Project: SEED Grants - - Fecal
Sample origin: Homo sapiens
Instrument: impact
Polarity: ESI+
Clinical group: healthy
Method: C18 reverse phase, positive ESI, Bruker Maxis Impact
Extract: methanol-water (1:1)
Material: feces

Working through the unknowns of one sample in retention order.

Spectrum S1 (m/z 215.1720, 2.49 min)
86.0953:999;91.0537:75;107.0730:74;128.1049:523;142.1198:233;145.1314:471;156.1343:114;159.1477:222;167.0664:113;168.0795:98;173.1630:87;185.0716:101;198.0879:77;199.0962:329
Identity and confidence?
Fragments with one fitting formula: 86.0953 C5H12N+. Commonly read as 86.0953 (leucine or isoleucine immonium), though other structures fit. No confident formula. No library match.

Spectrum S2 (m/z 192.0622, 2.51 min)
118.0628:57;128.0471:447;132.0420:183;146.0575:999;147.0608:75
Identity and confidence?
Neutral losses: CH2O2 to 146.0575, C2H4O2 to 132.0420, CH2O2 + H2O to 128.0471. No confident formula. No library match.

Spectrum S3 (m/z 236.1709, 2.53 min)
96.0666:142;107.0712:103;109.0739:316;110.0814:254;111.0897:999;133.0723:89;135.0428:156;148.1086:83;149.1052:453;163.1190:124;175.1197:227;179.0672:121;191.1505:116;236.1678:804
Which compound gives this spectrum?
Neutral losses: CH3NO to 191.1505. No confident formula. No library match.
